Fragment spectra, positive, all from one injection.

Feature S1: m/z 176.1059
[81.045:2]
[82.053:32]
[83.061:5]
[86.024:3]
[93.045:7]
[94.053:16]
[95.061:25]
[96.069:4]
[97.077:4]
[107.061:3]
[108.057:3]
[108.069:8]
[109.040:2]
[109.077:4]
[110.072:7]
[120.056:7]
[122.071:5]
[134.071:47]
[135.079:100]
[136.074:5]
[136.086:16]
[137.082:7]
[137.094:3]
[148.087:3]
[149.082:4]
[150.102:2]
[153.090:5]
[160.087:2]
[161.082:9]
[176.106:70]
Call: Small ions: 161.082 C8H9N4+, 137.082 C6H9N4+, 134.071 C7H8N3+, 122.071 C6H8N3+, 120.056 C6H6N3+, 110.072 C5H8N3+. No confident formula. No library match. Retention time: 6.8 min.

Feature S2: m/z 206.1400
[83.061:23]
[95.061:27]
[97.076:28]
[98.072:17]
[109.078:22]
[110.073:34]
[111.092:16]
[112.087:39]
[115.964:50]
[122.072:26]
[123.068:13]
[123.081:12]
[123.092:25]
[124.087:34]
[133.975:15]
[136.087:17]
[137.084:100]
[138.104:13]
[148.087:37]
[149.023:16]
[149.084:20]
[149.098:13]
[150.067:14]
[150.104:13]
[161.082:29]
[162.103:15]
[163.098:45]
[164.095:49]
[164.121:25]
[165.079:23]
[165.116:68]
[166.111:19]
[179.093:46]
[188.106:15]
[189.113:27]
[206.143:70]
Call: Losses from the precursor: NH3 to 189.113, C2H7N to 161.082. Small ions: 163.098 C8H11N4+, 162.103 C9H12N3+, 161.082 C8H9N4+, 148.087 C8H10N3+, 136.087 C7H10N3+, 124.087 C6H10N3+, 122.072 C6H8N3+, 112.087 C5H10N3+, 111.092 C6H11N2+, 98.072 C4H8N3+, 97.076 C5H9N2+, 95.061 C5H7N2+, 83.061 C4H7N2+. No confident formula. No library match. Retention time: 6.8 min.

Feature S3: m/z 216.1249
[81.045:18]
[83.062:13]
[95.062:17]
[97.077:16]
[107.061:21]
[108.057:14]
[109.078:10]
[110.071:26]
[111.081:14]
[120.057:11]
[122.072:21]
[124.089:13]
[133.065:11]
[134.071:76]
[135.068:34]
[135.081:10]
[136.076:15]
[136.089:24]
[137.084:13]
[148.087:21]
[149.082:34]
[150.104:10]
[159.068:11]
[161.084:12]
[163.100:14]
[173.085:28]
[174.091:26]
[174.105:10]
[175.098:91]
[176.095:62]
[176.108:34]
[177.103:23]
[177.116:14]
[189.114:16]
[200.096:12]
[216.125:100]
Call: Ion formula probably C11H14N5+. The call may need more than this one scan. Retention time: 6.8 min.

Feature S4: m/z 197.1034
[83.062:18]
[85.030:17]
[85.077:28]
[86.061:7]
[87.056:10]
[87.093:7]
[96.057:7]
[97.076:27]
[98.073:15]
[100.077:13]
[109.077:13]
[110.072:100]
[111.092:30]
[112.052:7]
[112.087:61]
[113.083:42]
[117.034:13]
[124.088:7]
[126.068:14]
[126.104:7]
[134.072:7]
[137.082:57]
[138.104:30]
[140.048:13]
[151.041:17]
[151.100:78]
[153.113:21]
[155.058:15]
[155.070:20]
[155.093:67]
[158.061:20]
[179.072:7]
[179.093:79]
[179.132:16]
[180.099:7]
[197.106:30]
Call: C8H13N4O2+; most likely C8H12N4O2 as [M+H]+. No structure assigned. Confidence 0.83. Retention time: 6.8 min.
Annotated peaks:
  85.077: C4H9N2+
  87.056: C3H7N2O+
  97.076: C5H9N2+
  110.072: C5H8N3+ (C3H5NO2 lost)
  111.092: C6H11N2+ (C2H2N2O2 lost)
  112.087: C5H10N3+ (C3H3NO2 lost)
  113.083: C4H9N4+ (C4H4O2 lost)
  134.072: C7H8N3+ (CH5NO2 lost)
  137.082: C6H9N4+ (C2H4O2 lost)
  153.113: C7H13N4+ (CO2 lost)
  155.093: C6H11N4O+ (C2H2O lost)
  179.093: C8H11N4O+ (H2O lost)
Ranked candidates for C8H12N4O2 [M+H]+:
  2-acetamido-3-(1H-imidazol-5-yl)propanamide, CC(=O)NC(Cc1cnc[nH]1)C(N)=O (9%)
  N-acetyl-2-amino-3-(1H-imidazol-5-yl)propanamide, CC(=O)NC(=O)C(N)Cc1cnc[nH]1 (6%)
  CC(=N)NC(Cc1cnc[nH]1)C(=O)O (in silico) (3%)
  other (82%)

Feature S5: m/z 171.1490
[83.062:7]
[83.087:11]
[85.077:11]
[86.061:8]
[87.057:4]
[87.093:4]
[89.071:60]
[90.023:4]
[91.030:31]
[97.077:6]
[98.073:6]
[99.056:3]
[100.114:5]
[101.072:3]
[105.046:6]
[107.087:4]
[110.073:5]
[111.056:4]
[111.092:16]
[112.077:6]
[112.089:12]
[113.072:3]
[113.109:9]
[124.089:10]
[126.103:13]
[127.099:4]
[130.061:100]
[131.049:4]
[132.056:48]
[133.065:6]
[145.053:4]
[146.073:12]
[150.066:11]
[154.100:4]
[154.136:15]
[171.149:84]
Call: Ion formula probably C9H19N2O+. A better scan would help confirm this. Retention time: 6.9 min.

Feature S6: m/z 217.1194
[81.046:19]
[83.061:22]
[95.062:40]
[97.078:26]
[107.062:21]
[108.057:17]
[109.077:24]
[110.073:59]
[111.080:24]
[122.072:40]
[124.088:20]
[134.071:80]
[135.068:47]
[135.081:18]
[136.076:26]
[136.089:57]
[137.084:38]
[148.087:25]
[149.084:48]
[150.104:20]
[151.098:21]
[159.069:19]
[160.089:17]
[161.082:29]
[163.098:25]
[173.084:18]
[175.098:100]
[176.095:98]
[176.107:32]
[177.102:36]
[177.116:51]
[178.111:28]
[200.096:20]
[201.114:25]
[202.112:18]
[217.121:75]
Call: Ion formula probably C10H13N6+. A better scan would help confirm this. Some main peaks are unassigned, so the spectrum may be mixed. Retention time: 6.8 min.

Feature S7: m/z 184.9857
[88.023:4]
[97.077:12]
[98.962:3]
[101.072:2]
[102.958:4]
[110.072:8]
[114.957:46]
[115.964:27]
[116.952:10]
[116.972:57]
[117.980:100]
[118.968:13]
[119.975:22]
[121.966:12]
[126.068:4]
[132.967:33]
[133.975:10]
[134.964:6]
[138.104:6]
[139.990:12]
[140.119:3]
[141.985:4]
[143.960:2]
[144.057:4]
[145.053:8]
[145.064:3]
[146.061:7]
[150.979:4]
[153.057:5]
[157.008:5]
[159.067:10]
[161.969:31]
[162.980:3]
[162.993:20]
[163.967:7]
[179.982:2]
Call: Reads as inorganic or metal-containing ion. Confidence 0.80. Retention time: 6.8 min.

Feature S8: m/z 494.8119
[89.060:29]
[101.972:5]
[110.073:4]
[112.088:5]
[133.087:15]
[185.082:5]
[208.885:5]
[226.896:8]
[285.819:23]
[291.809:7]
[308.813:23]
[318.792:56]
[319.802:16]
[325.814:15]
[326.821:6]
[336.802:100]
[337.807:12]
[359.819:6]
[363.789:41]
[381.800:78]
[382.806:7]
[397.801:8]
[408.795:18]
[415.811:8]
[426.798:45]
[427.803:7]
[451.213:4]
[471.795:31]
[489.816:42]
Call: Reads as inorganic or metal-containing ion. Confidence 0.80. Retention time: 6.8 min.

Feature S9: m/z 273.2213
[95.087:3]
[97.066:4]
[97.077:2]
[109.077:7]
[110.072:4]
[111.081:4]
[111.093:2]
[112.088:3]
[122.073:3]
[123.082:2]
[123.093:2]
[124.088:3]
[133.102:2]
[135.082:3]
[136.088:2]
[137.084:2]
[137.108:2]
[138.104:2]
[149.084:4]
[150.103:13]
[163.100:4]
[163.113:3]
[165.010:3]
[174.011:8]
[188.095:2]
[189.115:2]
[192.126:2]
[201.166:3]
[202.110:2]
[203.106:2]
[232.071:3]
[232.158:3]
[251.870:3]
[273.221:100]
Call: Ion formula probably C19H29O+. A better scan would help confirm this. Retention time: 6.9 min.

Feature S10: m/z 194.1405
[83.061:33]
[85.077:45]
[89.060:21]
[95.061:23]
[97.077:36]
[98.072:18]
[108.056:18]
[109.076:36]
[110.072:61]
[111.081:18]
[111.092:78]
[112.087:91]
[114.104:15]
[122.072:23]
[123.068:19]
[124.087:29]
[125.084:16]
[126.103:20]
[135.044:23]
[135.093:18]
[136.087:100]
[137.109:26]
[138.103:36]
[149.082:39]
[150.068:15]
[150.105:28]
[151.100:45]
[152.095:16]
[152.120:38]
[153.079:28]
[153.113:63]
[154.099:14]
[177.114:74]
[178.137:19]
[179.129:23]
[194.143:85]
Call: Losses from the precursor: NH3 to 177.114, C3H6 to 152.095, C2H7N to 149.082. Small ions: 153.113 C7H13N4+, 149.082 C7H9N4+, 138.103 C7H12N3+, 136.087 C7H10N3+, 126.103 C6H12N3+, 124.087 C6H10N3+, 122.072 C6H8N3+, 112.087 C5H10N3+, 111.092 C6H11N2+, 110.072 C5H8N3+, 109.076 C6H9N2+, 108.056 C5H6N3+, 98.072 C4H8N3+, 97.077 C5H9N2+, 95.061 C5H7N2+, 89.060 C4H9O2+, 85.077 C4H9N2+, 83.061 C4H7N2+. Often a marker: 110.072 (histidine immonium), 89.060 (polyethylene glycol unit); isomers are possible. No confident formula. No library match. Retention time: 6.8 min.

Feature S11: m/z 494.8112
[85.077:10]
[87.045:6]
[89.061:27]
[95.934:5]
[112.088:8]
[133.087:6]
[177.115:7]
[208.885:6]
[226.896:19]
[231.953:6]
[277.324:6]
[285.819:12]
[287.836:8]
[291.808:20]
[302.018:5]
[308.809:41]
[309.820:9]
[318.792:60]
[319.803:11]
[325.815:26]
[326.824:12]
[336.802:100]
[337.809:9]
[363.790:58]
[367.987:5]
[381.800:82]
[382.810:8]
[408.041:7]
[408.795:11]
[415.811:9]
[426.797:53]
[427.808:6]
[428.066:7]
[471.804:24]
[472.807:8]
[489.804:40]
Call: Reads as inorganic or metal-containing ion. Confidence 0.80. Retention time: 6.9 min.

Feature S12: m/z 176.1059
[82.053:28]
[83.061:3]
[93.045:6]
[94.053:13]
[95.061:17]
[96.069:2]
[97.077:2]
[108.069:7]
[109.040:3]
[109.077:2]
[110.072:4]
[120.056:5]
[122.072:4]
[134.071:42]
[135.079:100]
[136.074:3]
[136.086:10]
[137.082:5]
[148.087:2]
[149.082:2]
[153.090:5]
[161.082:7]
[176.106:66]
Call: Small ions: 161.082 C8H9N4+, 137.082 C6H9N4+, 134.071 C7H8N3+, 120.056 C6H6N3+. No confident formula. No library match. Retention time: 6.7 min.

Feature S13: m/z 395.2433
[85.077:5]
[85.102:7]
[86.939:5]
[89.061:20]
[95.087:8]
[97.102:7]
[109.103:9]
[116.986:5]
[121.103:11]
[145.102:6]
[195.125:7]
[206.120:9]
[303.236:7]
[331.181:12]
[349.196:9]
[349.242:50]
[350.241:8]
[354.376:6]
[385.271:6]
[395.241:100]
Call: Ion formula probably C22H35O6+. A better scan would help confirm this. Retention time: 6.8 min.

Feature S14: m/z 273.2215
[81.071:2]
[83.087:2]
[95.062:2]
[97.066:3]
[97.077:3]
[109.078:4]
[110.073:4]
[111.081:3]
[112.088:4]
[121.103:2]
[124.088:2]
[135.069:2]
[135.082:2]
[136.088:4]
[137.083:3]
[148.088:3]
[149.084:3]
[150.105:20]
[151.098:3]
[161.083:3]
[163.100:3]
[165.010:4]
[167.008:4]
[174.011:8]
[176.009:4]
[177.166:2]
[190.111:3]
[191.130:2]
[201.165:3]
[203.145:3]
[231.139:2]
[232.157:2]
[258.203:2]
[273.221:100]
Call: Ion formula probably C19H29O+. A better scan would help confirm this. Retention time: 6.8 min.

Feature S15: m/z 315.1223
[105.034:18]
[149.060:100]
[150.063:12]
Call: [M+H]+ of C18H18O5; probably Diethylene glycol dibenzoate, O=C(OCCOCCOC(=O)c1ccccc1)c1ccccc1 or a near isomer. Confidence 0.89. Retention time: 6.8 min.
Annotated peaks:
  105.034: C7H5O+
  149.060: C9H9O2+
Ranked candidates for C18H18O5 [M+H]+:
  Diethylene glycol dibenzoate, O=C(OCCOCCOC(=O)c1ccccc1)c1ccccc1 (42%)
  other (58%)

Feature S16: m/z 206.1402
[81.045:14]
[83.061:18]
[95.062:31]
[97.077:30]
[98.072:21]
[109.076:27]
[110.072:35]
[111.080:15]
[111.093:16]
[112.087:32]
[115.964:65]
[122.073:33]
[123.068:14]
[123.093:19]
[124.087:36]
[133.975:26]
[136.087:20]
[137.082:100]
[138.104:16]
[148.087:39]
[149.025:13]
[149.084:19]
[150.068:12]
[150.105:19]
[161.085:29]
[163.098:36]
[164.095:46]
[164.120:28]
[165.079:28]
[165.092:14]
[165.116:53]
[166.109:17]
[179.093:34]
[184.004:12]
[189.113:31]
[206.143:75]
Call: Losses from the precursor: NH3 to 189.113. Small ions: 166.109 C7H12N5+, 148.087 C8H10N3+, 137.082 C6H9N4+, 136.087 C7H10N3+, 124.087 C6H10N3+, 112.087 C5H10N3+, 110.072 C5H8N3+, 109.076 C6H9N2+, 97.077 C5H9N2+, 83.061 C4H7N2+, 81.045 C4H5N2+. Often a marker: 110.072 (histidine immonium); isomers are possible. No confident formula. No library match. Retention time: 6.9 min.

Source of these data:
Organism: Homo sapiens
Acquired on: Q Exactive
Preparation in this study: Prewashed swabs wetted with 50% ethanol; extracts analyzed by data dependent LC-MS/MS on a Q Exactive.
Extract: 50% ethanol swab
Material: skin and surface swab
Dataset: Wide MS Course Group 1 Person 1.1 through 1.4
